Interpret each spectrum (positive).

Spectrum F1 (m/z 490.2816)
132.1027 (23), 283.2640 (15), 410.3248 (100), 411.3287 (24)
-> Neutral losses: SO3 to 410.3248. Assigned ions: 410.3248 C22H45NNaO4+, 283.2640 C18H35O2+, 132.1027 C6H14NO2+. C22H45NNaO7S+; most likely C22H45NO7S as [M+Na]+. No structure assigned. (p = 0.83). Elutes at 6.9 min.
Candidates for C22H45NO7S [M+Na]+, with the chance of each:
- 20% CCCCCCCCCCCCCCCC(=O)OCCN(CCO)CCOS(=O)(=O)O (in silico)
- 80% other

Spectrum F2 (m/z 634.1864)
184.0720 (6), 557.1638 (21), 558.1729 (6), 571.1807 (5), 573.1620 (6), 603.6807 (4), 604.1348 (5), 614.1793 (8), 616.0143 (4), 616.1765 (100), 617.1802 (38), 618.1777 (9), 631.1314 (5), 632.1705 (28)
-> Neutral losses: H2O to 616.1765. No formula scored well. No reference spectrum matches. Elutes at 5.9 min.

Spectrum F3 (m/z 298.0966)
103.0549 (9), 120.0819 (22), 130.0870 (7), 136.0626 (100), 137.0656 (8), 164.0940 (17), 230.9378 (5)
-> C11H16N5O3S+; most likely C11H15N5O3S as [M+H]+. No structure assigned. This scan alone may not settle the call. (p = 0.91). Elutes at 0.9 min.
Candidates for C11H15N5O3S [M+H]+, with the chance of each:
- 23% 5'-methylthioadenosine, CSCC1OC(n2cnc3c(N)ncnc32)C(O)C1O
- 3% CC1(n2cnc3c(N)ncnc32)OC(CO)C(O)C1S
- 74% other

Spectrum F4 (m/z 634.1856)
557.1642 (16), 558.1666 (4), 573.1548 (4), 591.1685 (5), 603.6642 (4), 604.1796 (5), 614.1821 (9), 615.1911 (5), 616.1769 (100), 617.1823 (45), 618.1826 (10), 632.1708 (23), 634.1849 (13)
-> Neutral losses: H2O to 616.1769. Tentative formulas, best first: C26H31F3N3O12+ 0.50; C28H35ClF2NO11+ 0.50. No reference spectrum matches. Elutes at 5.7 min.

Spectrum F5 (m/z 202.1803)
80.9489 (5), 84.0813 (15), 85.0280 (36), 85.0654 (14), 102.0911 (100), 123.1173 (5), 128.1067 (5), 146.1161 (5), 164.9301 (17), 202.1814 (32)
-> Main product ions: 128.1067 C7H14NO+, 123.1173 C9H15+, 102.0911 C5H12NO+, 85.0654 C5H9O+, 85.0280 C4H5O2+, 84.0813 C5H10N+. Likely 4-Hydroxy-1-(2-hydroxyethyl)-2,2,6,6-tetramethylpiperidine, CC1(C)CC(O)CC(C)(C)N1CCO (C11H23NO2, [M+H]+). (p = 0.78). Elutes at 0.3 min.
Candidates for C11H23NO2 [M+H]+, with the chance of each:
- 78% 4-Hydroxy-1-(2-hydroxyethyl)-2,2,6,6-tetramethylpiperidine, CC1(C)CC(O)CC(C)(C)N1CCO
- 3% 1-hydroxy-2,2,6-trimethyl-6-propylpiperidin-4-ol, CCCC1(C)CC(O)CC(C)(C)N1O
- 19% other

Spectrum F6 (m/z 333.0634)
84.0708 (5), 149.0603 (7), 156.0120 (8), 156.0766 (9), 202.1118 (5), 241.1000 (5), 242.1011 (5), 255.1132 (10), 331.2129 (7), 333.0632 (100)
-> Ion formula probably C12H14N4NaO4S+. This scan alone may not settle the call. Elutes at 3.9 min.

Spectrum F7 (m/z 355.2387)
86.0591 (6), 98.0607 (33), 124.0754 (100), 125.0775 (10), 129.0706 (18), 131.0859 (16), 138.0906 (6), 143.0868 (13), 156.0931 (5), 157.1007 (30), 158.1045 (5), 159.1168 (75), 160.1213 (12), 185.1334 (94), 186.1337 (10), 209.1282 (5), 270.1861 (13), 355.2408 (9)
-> Assigned ions: 185.1334 C14H17+, 159.1168 C12H15+, 124.0754 C7H10NO+, 98.0607 C5H8NO+. Ion formula probably C22H31N2O2+. (p = 0.77). Elutes at 5.1 min.

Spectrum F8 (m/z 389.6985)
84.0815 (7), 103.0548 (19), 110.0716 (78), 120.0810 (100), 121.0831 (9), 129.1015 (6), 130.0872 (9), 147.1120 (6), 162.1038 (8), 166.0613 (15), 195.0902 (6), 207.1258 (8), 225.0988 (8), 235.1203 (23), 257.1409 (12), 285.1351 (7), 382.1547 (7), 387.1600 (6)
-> Small ions: 120.0810 C8H10N+, 110.0716 C5H8N3+, 103.0548 C8H7+. Often a marker: 120.0810 (phenylalanine immonium), 110.0716 (histidine immonium); isomers are possible. No formula scored well. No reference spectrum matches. Elutes at 3.0 min.

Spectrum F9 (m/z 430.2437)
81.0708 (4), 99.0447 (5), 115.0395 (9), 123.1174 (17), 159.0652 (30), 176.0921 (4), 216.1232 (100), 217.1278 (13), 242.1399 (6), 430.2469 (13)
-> Likely COC(=O)CCC(=O)OCCN1C(C)(C)CC(OC(=O)CCC(=O)OC)CC1(C)C (C21H35NO8, [M+H]+). (p = 0.78). Elutes at 3.4 min.
Candidates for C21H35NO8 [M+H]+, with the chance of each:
- 78% COC(=O)CCC(=O)OCCN1C(C)(C)CC(OC(=O)CCC(=O)OC)CC1(C)C
- 22% other

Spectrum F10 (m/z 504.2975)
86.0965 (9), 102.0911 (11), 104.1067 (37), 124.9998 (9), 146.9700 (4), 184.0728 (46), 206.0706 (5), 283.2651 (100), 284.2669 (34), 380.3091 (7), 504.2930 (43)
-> Small ions: 104.1067 C5H14NO+, 86.0965 C5H12N+. Often a marker: 104.1067 (choline); isomers are possible. No formula scored well. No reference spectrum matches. Elutes at 6.8 min.

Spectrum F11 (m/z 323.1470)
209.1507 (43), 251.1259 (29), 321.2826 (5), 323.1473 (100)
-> Assigned ions: 251.1259 C12H20NaO4+, 209.1507 C11H22NaO2+. Ion formula probably C15H24NaO6+. (p = 0.56). Elutes at 5.5 min.
Candidates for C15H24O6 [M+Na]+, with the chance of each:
- 14% 2-[2-(2-prop-2-enoyloxypropoxy)propoxy]propyl prop-2-enoate, C=CC(=O)OCC(C)OCC(C)OCC(C)OC(=O)C=C
- 86% other

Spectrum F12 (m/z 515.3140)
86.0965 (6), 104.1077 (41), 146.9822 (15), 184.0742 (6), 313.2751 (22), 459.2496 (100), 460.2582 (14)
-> Small ions: 104.1077 C5H14NO+, 86.0965 C5H12N+. Often a marker: 104.1077 (choline); isomers are possible. No formula scored well. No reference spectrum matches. Elutes at 6.5 min.

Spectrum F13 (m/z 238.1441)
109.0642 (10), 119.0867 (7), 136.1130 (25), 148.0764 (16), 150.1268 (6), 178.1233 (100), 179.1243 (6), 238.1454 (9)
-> Neutral losses: C2H4O2 to 178.1233. Main product ions: 178.1233 C11H16NO+, 148.0764 C9H10NO+, 136.1130 C9H14N+, 109.0642 C7H9O+. C13H20NO3+; most likely C13H19NO3 as [M+H]+. No structure assigned. (p = 0.86). Elutes at 4.9 min.

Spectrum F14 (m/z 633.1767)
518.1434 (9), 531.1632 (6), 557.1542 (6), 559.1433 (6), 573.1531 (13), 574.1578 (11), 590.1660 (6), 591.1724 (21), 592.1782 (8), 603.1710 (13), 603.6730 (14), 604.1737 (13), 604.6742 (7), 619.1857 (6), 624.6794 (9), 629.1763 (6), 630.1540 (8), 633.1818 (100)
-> Ion formula probably C28H34NaO15+. This scan alone may not settle the call. Elutes at 5.5 min.

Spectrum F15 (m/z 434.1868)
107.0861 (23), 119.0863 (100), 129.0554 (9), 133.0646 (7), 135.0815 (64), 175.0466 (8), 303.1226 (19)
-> Small ions: 129.0554 C6H9O3+, 119.0863 C9H11+, 107.0861 C8H11+. No formula scored well. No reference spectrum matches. Elutes at 5.8 min.

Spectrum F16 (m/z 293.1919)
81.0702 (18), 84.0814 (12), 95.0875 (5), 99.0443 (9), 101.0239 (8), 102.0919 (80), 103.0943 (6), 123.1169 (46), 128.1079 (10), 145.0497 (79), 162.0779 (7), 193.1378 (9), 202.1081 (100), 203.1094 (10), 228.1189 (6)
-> Small ions: 123.1169 C9H15+, 84.0814 C5H10N+, 81.0702 C6H9+. No formula scored well. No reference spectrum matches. Elutes at 2.7 min.

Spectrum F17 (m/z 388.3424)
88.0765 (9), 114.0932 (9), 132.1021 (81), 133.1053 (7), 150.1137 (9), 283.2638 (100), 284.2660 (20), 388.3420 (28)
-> Likely 2-[bis(2-hydroxyethyl)amino]ethyl hexadecanoate, CCCCCCCCCCCCCCCC(=O)OCCN(CCO)CCO or a close isomer (C22H45NO4, [M+H]+). (p = 0.71). Elutes at 6.7 min.
Candidates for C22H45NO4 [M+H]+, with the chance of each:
- 71% 2-[bis(2-hydroxyethyl)amino]ethyl hexadecanoate, CCCCCCCCCCCCCCCC(=O)OCCN(CCO)CCO
- 29% other

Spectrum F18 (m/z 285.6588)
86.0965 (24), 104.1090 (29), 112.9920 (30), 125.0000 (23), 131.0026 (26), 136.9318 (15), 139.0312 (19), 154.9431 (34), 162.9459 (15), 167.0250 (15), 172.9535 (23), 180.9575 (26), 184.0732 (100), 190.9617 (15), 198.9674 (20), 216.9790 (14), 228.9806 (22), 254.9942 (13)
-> Likely inorganic or metal-containing ion. This scan alone may not settle the call. (p = 0.77). Elutes at 6.5 min.

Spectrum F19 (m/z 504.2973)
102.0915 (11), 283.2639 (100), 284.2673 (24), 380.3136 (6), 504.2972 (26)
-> Small ions: 102.0915 C5H12NO+. Tentative formulas, best first: C23H47NNaO7S+ 0.13. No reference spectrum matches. Elutes at 6.9 min.

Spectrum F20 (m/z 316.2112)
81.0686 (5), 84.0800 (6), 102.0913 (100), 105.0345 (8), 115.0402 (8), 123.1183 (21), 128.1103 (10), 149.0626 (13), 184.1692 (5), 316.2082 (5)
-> C16H30NO5+; most likely C16H29NO5 as [M+H]+. No structure assigned. This scan alone may not settle the call. (p = 0.75). Elutes at 2.1 min.
Candidates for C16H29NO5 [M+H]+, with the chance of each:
- 7% COC(=O)CCC(=O)OCCN1C(C)(C)CC(O)CC1(C)C
- 3% CC1(C)CC(OC(=O)CCCC(=O)O)CC(C)(C)N1CCO (in silico)
- 3% COC(=O)CCC(=O)OC1CC(C)(C)N(CCO)C(C)(C)C1 (in silico)
- 87% other

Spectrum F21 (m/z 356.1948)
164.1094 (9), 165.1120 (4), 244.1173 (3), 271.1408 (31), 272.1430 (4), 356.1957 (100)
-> The ion is C18H27N3NaO3+. This ion alone may not settle the call. Elutes at 3.0 min.

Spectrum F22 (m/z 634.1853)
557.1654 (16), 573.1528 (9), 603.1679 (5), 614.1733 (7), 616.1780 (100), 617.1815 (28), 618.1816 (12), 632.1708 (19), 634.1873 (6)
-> Tentative formulas, best first: C26H31F3N3O12+ 0.47. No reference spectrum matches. Elutes at 5.9 min.

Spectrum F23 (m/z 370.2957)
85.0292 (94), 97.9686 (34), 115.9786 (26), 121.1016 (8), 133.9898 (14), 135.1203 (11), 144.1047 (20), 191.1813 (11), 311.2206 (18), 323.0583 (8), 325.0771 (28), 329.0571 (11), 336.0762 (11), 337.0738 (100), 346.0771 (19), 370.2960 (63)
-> The ion is C21H40NO4+. Some main peaks are unassigned, so the spectrum may be mixed. Elutes at 5.8 min.

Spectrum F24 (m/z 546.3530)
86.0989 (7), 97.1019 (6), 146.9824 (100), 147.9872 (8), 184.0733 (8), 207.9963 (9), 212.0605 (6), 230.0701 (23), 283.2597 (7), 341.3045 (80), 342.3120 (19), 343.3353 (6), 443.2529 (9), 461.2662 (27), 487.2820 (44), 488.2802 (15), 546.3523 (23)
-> Likely the lipid LPC 18:0 (C26H54NO7P, [M+Na]+). (p = 0.76). Elutes at 6.9 min.

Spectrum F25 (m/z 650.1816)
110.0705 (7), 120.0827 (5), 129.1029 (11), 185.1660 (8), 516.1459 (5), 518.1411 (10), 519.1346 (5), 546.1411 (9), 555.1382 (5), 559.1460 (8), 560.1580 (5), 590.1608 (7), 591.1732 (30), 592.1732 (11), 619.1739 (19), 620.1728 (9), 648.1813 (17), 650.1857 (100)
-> Neutral losses: CH2O to 620.1728, C2H4O2 to 590.1608, C5H8O4 to 518.1411. Small ions: 129.1029 C6H13N2O+. No formula scored well. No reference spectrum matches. Elutes at 4.4 min.

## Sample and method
Organism or sample type: Mus musculus
Acquired on: impact
Preparation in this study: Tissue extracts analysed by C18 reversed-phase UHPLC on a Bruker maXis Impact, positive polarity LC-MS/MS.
Treatment: Candida colonization
Method: C18 RP-UHPLC positive maXis Impact
Material: vagina
